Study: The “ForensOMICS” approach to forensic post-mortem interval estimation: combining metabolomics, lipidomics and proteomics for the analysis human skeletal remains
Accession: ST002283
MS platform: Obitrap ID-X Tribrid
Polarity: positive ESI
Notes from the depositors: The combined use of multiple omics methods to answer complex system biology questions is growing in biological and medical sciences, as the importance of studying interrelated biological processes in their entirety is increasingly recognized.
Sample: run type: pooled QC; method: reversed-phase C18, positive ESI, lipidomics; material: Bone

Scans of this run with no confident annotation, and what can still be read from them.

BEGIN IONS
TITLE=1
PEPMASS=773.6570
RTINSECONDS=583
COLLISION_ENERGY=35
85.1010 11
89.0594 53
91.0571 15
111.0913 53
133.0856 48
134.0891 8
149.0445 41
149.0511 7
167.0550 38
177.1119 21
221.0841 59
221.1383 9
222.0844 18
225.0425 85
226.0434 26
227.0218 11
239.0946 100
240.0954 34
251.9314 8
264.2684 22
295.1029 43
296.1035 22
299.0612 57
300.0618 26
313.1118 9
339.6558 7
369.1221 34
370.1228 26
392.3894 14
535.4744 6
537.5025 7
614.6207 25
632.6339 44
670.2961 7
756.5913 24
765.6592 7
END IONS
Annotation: By mass alone: 111.0913 C6H11N2+, 89.0594 C4H9O2+, 85.1010 C6H13+. Often a marker: 89.0594 (polyethylene glycol unit); isomers are possible.

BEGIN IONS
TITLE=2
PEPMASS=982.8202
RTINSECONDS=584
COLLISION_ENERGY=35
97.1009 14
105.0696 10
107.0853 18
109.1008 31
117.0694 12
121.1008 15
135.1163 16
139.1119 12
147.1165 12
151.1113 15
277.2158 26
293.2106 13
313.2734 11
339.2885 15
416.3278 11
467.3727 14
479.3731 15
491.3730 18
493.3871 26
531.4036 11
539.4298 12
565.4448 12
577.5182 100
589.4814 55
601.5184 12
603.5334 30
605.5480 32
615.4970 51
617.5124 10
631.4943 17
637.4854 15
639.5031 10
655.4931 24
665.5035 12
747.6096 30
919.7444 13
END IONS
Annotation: By mass alone: 151.1113 C10H15O+, 147.1165 C11H15+, 139.1119 C9H15O+, 135.1163 C10H15+, 121.1008 C9H13+, 117.0694 C9H9+, 109.1008 C8H13+, 107.0853 C8H11+, 105.0696 C8H9+, 97.1009 C7H13+.

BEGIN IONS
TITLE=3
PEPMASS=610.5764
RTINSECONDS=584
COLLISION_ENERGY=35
83.0655 10
85.1012 17 C6H13+
87.0439 26 C4H7O2+
89.0594 100
103.0757 12 C5H11O2+
133.0857 47
155.0992 15
160.1157 13
177.1118 14
239.0936 13
265.2515 31 C18H33O+
282.2778 29 C18H36NO+
283.2629 17 C18H35O2+
285.0091 20
286.7493 13
295.2219 11
299.0617 22
310.3108 24 C20H40NO+
311.2944 15 C20H39O2+
355.0707 25
508.2428 13
529.4997 12
565.5668 39
575.5039 33
592.5989 29
END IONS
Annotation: Best ion formula, uncertain: C38H76NO4+.

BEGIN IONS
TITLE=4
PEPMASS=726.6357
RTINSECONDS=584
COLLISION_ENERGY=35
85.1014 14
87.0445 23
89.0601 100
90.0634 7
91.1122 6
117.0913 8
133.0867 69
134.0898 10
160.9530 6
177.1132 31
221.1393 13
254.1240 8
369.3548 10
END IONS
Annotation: By mass alone: 117.0913 C6H13O2+, 89.0601 C4H9O2+, 87.0445 C4H7O2+, 85.1014 C6H13+. Often a marker: 89.0601 (polyethylene glycol unit); isomers are possible. The spectrum may be mixed.

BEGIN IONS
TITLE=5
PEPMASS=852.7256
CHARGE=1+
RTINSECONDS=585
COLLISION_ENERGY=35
91.0539 5 C7H7+
93.0695 10 C7H9+
95.0852 25 C7H11+
97.1008 7 C7H13+
105.0695 4 C8H9+
107.0852 9 C8H11+
109.1008 19 C8H13+
121.1008 11 C9H13+
123.1165 9 C9H15+
133.1008 4
135.1165 10 C10H15+
183.1740 4 C12H23O+
235.2048 6 C16H27O+
237.2210 4
263.2363 9 C18H31O+
265.2515 3
279.2314 7 C18H31O2+
311.2573 5 C19H35O3+
313.2727 5 C19H37O3+
339.2892 6 C21H39O3+
493.3894 6 C30H53O5+
519.4401 34 C33H59O4+
521.4559 100 C33H61O4+
535.4348 24 C33H59O5+
545.4558 29
547.4714 30 C35H63O4+
549.4874 43 C35H65O4+
561.4501 20
563.4665 20 C35H63O5+
573.4865 31
575.5026 9 C37H67O4+
589.4816 22
591.4970 4 C37H67O5+
601.5178 30
617.5132 18
801.6948 14
END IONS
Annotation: Ion C51H98NO8+, likely [M+NH4]+ of C51H94O8; structure open.

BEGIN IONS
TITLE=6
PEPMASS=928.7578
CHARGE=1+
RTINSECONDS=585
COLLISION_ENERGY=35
95.0488 9 C6H7O+
95.0851 32 C7H11+
105.0695 14 C8H9+
107.0851 19 C8H11+
109.1008 19 C8H13+
117.0695 8 C9H9+
119.0851 17 C9H11+
121.1008 21 C9H13+
133.1007 19
135.1164 16 C10H15+
145.1008 9 C11H13+
147.1165 14 C11H15+
149.1320 10 C11H17+
159.1165 10 C12H15+
161.1320 11 C12H17+
259.2051 18 C18H27O+
261.2210 16 C18H29O+
263.2362 8 C18H31O+
275.2001 12 C18H27O2+
277.2156 27 C18H29O2+
291.1951 12 C18H27O3+
293.2105 48 C18H29O3+
337.2732 12 C21H37O3+
575.5010 7 C37H67O4+
595.4716 17 C39H63O4+
597.4868 36 C39H65O4+
599.5024 85 C39H67O4+
601.5186 56 C39H69O4+
603.5349 19 C39H71O4+
611.4659 25 C39H63O5+
613.4813 62 C39H65O5+
615.4969 17 C39H67O5+
629.4767 100 C39H65O6+
631.4919 29 C39H67O6+
877.7258 49
893.7203 19 C57H97O7+ loss of H2O + NH3
END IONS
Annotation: Ion C57H102NO8+, likely [M+NH4]+ of C57H98O8; structure open.

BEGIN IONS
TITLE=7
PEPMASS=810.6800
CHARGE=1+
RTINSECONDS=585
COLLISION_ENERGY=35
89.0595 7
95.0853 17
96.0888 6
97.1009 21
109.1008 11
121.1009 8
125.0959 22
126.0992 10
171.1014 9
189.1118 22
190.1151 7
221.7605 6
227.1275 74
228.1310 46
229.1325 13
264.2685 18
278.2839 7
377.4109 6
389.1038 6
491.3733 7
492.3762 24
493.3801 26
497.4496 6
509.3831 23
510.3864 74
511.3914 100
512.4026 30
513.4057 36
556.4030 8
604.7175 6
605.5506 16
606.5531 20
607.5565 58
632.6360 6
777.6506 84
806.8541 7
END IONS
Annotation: Best ion formula, uncertain: C48H92NO8+.

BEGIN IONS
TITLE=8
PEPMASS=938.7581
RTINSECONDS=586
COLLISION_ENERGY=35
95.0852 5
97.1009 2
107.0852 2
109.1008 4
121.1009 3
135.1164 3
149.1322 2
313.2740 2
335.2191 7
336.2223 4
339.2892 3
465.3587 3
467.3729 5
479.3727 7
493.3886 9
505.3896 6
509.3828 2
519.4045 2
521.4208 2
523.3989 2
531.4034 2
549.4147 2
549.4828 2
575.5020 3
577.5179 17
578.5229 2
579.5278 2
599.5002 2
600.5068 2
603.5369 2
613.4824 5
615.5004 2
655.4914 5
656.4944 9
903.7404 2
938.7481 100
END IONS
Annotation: By mass alone: 149.1322 C11H17+, 135.1164 C10H15+, 121.1009 C9H13+, 109.1008 C8H13+, 107.0852 C8H11+, 97.1009 C7H13+, 95.0852 C7H11+.
